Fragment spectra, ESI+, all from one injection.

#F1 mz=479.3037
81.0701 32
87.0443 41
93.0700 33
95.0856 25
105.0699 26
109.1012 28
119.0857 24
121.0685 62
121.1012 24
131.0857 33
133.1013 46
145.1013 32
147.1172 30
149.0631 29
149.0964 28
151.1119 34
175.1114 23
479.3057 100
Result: Low-mass fragments fit 151.1119 C10H15O+, 147.1172 C11H15+, 109.1012 C8H13+, 105.0699 C8H9+, 95.0856 C7H11+, 93.0700 C7H9+, 87.0443 C4H7O2+, 81.0701 C6H9+. Eluted at 9.6 min.

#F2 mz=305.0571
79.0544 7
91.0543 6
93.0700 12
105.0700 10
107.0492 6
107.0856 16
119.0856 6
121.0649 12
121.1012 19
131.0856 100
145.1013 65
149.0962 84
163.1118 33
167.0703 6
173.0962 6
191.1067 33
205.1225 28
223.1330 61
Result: C13H20BrO3+; most likely C13H19BrO3 as [M+H]+. No structure assigned. The selected precursor is its M+2 isotope peak. Confidence 0.71. Eluted at 9.9 min.

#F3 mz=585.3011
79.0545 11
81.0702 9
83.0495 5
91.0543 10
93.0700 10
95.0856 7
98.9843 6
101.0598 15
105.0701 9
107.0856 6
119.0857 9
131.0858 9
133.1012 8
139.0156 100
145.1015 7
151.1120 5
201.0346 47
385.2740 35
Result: Low-mass fragments fit 119.0857 C9H11+, 105.0701 C8H9+, 101.0598 C5H9O2+, 95.0856 C7H11+, 93.0700 C7H9+, 91.0543 C7H7+, 81.0702 C6H9+, 79.0545 C6H7+. Eluted at 9.8 min.

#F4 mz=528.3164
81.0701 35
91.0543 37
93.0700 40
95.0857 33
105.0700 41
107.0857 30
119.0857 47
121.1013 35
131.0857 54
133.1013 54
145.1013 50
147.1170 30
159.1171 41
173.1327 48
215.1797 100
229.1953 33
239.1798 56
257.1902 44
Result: Fragments: 239.1798 C18H23+, 215.1797 C16H23+, 173.1327 C13H17+, 119.0857 C9H11+. Tentative composition C27H46NO9+. Confidence 0.60. Eluted at 9.5 min.

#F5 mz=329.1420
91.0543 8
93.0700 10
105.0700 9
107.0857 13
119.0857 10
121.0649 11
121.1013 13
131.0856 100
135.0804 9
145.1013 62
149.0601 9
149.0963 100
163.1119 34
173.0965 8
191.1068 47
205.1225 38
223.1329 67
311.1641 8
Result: Ranked ion formulas (unconfirmed): C16H25O5S+ 0.86. If C16H25O5S+: fragment formulas: 223.1329 C13H19O3+, 205.1225 C13H17O2+, 191.1068 C12H15O2+, 163.1119 C11H15O+. Eluted at 9.7 min.

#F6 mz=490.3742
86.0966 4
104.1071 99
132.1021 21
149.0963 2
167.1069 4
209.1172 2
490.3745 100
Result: Assigned ions: 132.1021 C6H14NO2+, 104.1071 C5H14NO+. Tentatively LDGCC 16:0, CCCCCCCCCCCCCCCC(=O)OCC(O)COC(OCC[N+](C)(C)C)C(=O)[O-] or a related isomer (C26H51NO7, [M+H]+). Confidence 0.68. Eluted at 10.0 min.
Candidates for C26H51NO7 [M+H]+, with the chance of each: LDGCC 16:0, CCCCCCCCCCCCCCCC(=O)OCC(O)COC(OCC[N+](C)(C)C)C(=O)[O-]: 68% | something else: 32%

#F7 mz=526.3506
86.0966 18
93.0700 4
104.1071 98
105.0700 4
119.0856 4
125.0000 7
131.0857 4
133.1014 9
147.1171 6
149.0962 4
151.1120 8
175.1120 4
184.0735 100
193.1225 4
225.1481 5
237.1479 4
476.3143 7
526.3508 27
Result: Fragments: 184.0735 C5H15NO4P+, 104.1071 C5H14NO+. Tentatively the lipid LPC 17:0;O (C25H52NO8P, [M+H]+). Confidence 0.84. Eluted at 9.9 min.

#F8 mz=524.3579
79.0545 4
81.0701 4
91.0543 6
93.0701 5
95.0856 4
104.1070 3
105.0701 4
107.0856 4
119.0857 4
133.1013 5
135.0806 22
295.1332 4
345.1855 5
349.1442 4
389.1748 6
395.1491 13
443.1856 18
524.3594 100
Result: Tentative composition C29H50NO7+. This scan alone may not settle the call. Confidence 0.84. Eluted at 9.6 min.

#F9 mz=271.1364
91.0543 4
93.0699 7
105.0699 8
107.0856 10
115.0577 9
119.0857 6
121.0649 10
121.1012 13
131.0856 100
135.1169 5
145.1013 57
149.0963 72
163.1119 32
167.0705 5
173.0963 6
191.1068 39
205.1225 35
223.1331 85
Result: Losses from the precursor: CH4S to 223.1331. Fragment formulas: 223.1331 C13H19O3+, 205.1225 C13H17O2+, 191.1068 C12H15O2+. Tentative composition C14H23O3S+. Confidence 0.75. Eluted at 9.9 min.

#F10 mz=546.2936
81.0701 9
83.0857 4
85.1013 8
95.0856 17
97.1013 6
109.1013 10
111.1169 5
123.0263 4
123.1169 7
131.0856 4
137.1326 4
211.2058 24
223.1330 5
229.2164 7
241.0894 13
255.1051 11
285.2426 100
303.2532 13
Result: Main product ions: 285.2426 C17H33O3+, 211.2058 C14H27O+. Tentatively the lipid SQMG 14:0 (C23H44O11S, [M+NH4]+). Confidence 0.65. Eluted at 10.0 min.

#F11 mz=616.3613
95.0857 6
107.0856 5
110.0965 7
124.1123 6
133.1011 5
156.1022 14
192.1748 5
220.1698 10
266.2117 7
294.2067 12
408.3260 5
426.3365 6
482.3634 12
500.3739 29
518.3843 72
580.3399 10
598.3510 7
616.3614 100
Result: Losses from the precursor: H2O to 598.3510, 2 H2O to 580.3399, H3PO4 to 518.3843. Low-mass fragments fit 156.1022 C8H14NO2+, 124.1123 C8H14N+, 110.0965 C7H12N+, 107.0856 C8H11+, 95.0857 C7H11+. Ranked ion formulas (unconfirmed): C33H55KNO7+ 0.23. Eluted at 9.9 min.

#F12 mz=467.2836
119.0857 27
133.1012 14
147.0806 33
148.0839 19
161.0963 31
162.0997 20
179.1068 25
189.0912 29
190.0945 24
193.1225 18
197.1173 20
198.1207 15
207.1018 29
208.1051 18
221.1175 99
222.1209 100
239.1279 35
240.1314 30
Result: C25H40NO7+; most likely C25H36O7 as [M+NH4]+. No structure assigned. The selected precursor is its M+1 isotope peak. Confidence 0.86. Eluted at 9.5 min.

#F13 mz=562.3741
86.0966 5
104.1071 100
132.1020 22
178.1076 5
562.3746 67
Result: Fragment formulas: 132.1020 C6H14NO2+, 104.1071 C5H14NO+. Tentative composition C32H52NO7+. Confidence 0.85. Eluted at 9.7 min.

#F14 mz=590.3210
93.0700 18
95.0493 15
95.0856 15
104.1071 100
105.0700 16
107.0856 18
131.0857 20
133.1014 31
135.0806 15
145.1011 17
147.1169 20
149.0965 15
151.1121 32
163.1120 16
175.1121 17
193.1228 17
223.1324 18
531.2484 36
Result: Losses from the precursor: C3H9N to 531.2484. Tentatively the lipid LPC 22:6 (C30H50NO7P, [M+Na]+). This scan alone may not settle the call. Confidence 0.64. Eluted at 9.8 min.

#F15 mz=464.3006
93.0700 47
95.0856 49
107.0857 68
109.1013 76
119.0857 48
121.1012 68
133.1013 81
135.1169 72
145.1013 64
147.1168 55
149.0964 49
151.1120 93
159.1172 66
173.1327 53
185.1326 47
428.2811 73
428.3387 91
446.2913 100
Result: Losses from the precursor: H2O to 446.2913. Assigned ions: 446.2913 C26H40NO5+, 428.2811 C26H38NO4+, 151.1120 C10H15O+, 135.1169 C10H15+, 109.1013 C8H13+, 107.0857 C8H11+. C26H42NO6+; most likely C26H41NO6 as [M+H]+. No structure assigned. Confidence 0.85. Eluted at 10.0 min.

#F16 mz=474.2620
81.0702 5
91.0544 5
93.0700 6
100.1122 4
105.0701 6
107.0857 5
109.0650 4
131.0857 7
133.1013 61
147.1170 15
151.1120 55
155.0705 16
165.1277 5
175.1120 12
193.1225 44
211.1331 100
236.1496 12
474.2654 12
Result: Ranked ion formulas (unconfirmed): C23H41NO7P+ 0.64. The first would be C23H40NO7P as [M+H]+. If C23H41NO7P+: peaks explained: 211.1331 C12H19O3+, 193.1225 C12H17O2+, 175.1120 C12H15O+, 155.0705 C8H11O3+, 151.1120 C10H15O+, 147.1170 C11H15+. Eluted at 9.9 min.

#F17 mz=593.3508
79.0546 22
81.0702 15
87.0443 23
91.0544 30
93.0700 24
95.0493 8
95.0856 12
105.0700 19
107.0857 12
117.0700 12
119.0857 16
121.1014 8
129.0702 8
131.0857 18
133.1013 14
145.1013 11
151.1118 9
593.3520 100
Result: Low-mass fragments fit 119.0857 C9H11+, 105.0700 C8H9+, 95.0856 C7H11+, 93.0700 C7H9+, 91.0544 C7H7+, 87.0443 C4H7O2+, 81.0702 C6H9+, 79.0546 C6H7+. Eluted at 9.9 min.

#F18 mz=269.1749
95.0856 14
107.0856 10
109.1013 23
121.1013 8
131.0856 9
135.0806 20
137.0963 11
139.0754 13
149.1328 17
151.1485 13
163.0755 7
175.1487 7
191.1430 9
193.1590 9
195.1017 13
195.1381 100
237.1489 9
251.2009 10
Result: C15H25O4+; most likely C15H24O4 as [M+H]+. No structure assigned. Confidence 0.89. Eluted at 9.7 min.

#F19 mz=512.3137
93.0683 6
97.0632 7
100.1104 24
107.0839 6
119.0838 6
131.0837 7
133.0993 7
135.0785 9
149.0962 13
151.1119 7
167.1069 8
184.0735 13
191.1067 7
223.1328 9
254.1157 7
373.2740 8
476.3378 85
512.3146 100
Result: Losses from the precursor: HCl to 476.3378. Low-mass fragments fit 167.1069 C10H15O2+, 151.1119 C10H15O+. Eluted at 9.8 min.

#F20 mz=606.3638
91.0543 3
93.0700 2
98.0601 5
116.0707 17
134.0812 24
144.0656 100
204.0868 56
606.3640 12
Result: Low-mass fragments fit 144.0656 C6H10NO3+, 134.0812 C5H12NO3+, 116.0707 C5H10NO2+. Ranked ion formulas (unconfirmed): C33H52NO9+ 0.86. Eluted at 9.8 min.

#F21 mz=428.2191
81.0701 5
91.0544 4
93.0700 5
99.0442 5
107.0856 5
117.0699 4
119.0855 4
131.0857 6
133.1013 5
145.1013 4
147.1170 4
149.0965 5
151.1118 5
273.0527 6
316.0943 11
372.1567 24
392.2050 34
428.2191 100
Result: Likely metal adduct ion. Confidence 0.66. Eluted at 9.6 min.

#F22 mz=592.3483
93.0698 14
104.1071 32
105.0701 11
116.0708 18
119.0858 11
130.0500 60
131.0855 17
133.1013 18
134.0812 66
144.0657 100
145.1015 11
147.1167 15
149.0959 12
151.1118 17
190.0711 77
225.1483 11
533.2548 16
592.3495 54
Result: Tentative composition C32H50NO9+. This scan alone may not settle the call. Confidence 0.74. Eluted at 9.8 min.

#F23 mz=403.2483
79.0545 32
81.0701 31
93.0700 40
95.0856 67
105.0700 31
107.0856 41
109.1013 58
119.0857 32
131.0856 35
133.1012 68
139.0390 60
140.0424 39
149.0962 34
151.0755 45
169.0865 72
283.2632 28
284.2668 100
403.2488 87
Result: Main product ions: 169.0865 C9H13O3+, 95.0856 C7H11+. Composition C24H35O5+; not identified further. Confidence 1.00. Eluted at 10.0 min.

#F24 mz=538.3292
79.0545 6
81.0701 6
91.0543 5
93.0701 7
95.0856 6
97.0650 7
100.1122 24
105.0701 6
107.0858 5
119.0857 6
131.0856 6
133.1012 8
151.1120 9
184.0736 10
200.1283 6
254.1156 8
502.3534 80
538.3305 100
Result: Tentative composition C29H49NO6P+. Another ion of the same compound would help confirm this. Eluted at 9.9 min.

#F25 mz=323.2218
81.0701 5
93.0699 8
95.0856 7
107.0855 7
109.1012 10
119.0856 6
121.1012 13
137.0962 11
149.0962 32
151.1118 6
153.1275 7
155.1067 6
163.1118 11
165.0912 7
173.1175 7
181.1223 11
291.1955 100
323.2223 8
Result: Losses from the precursor: CH4O to 291.1955. Assigned ions: 291.1955 C18H27O3+, 181.1223 C11H17O2+. Tentatively the lipid FA 18:4;O2 methyl ester (C19H30O4, [M+H]+). Confidence 0.55. Eluted at 10.1 min.

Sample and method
Source given for the study: Ocean Environmental Samples
Acquired on: Q Exactive
Method: Q Exactive
Setting: ocean, CCE P2107 cruise
Data set: 220420 CCEP2107JA EnvMetabOrbi
Keywords: Ocean
